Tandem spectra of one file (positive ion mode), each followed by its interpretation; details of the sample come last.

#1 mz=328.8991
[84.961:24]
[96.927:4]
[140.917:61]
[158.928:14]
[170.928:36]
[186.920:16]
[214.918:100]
Reads as inorganic or metal-containing ion. (p = 0.80). Retention time: 0.6 min.

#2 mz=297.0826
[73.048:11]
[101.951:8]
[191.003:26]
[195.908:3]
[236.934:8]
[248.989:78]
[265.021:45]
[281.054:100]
Reads as siloxane background ion. (p = 0.95). Retention time: 1.3 min.

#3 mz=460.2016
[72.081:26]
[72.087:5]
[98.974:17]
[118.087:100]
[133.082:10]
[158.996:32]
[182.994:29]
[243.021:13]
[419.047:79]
Small ions: 118.087 C5H12NO2+, 72.081 C4H10N+. Retention time: 0.7 min.

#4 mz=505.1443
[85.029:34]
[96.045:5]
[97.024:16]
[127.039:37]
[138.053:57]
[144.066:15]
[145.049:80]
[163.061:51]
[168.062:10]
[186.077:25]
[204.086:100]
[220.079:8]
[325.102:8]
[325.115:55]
Tentative composition C16H30N2O14P+. (p = 0.54). Retention time: 0.8 min.
Fragment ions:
85.029 = C4H5O2+
96.045 = C5H6NO+
127.039 = C6H7O3+
144.066 = C6H10NO3+
145.049 = C6H9O4+
163.061 = C6H11O5+
186.077 = C8H12NO4+
204.086 = C8H14NO5+
Structure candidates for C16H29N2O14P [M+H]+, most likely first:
0.17 CC(=O)NC1C(OP(=O)(O)OC2OC(CO)C(O)C(O)C2NC(C)=O)OC(CO)C(O)C1O
0.05 alpha-ManpAc-(1-P-6)-ManpAc, CC(=O)NC1C(O)OC(COP(=O)(O)OC2OC(CO)C(O)C(O)C2NC(C)=O)C(O)C1O
0.03 diacetylchitobiose-6'-phosphate, CC(=O)NC1C(O)OC(CO)C(OC2OC(COP(=O)(O)O)C(O)C(O)C2NC(C)=O)C1O
0.75 not listed

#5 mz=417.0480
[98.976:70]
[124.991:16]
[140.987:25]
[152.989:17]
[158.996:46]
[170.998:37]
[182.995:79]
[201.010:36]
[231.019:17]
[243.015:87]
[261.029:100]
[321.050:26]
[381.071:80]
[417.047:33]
Mass differences fit HCl to 381.071. Retention time: 0.7 min.

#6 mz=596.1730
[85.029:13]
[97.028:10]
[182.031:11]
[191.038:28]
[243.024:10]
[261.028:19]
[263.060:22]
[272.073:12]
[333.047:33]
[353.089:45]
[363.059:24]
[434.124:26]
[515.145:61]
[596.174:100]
Mass differences fit C6H10O5 to 434.124. Small ions: 85.029 C4H5O2+. Ranked ion formulas (unconfirmed): C25H30N3O14+, score 0.19. Retention time: 0.6 min.

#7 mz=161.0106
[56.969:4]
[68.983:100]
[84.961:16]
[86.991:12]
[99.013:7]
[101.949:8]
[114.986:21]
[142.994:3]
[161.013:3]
Reads as inorganic or metal-containing ion. (p = 0.80). Retention time: 0.6 min.

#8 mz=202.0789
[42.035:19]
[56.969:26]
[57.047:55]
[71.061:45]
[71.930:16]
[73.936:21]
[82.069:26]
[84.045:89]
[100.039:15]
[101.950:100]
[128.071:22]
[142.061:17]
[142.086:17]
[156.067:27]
Small ions: 71.061 C3H7N2+, 42.035 C2H4N+. Retention time: 1.0 min.

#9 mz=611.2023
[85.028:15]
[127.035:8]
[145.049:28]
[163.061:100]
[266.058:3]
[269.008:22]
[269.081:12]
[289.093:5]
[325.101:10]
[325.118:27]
Tentative composition C28H35O15+. This scan alone may not settle the call. (p = 0.61). Retention time: 0.7 min.
Fragment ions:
85.028 = C4H5O2+
145.049 = C6H9O4+
163.061 = C6H11O5+
269.081 = C16H13O4+
289.093 = C12H17O8+

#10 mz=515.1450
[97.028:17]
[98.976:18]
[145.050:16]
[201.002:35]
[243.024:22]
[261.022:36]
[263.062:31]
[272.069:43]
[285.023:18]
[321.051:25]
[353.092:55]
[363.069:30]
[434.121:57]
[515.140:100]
Mass differences fit C6H10O5 to 353.092. Retention time: 0.6 min.

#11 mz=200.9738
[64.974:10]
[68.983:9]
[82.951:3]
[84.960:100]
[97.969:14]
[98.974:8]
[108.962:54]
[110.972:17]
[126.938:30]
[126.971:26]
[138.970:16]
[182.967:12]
Reads as inorganic or metal-containing ion. (p = 0.80). Retention time: 0.6 min.

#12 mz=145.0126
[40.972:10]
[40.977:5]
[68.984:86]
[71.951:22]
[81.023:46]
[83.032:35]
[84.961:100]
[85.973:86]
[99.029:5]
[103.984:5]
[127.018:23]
Reads as inorganic or metal-containing ion. (p = 0.80). Retention time: 0.6 min.

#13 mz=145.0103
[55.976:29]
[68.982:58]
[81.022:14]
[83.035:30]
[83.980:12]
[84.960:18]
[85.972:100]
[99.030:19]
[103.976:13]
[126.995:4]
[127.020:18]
Reads as inorganic or metal-containing ion. (p = 0.80). Retention time: 0.6 min.

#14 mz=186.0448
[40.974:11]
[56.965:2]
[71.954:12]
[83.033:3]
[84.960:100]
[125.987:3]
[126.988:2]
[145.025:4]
Reads as inorganic or metal-containing ion. (p = 0.80). Retention time: 0.6 min.

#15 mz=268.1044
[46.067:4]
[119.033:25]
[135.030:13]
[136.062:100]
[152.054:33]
Tentatively Adenosine, Nc1ncnc2c1ncn2C1OC(CO)C(O)C1O or a related isomer (C10H13N5O4, [M+H]+). (p = 0.53). Retention time: 1.0 min.
Fragment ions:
119.033 = C4H7O4+ loss of C6H7N5
135.030 = C5H3N4O+ loss of C5H11NO3
136.062 = C5H6N5+ loss of C5H8O4
Structure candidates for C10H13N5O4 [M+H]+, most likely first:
0.43 Adenosine, Nc1ncnc2c1ncn2C1OC(CO)C(O)C1O
0.57 not listed

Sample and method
Source given for the study: unidentified soil organisms
Instrument: TripleTOF 5600
Sample: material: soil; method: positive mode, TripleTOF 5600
Project: Nitrogen deposition soil samples
Keywords: untargeted soil metabolomics
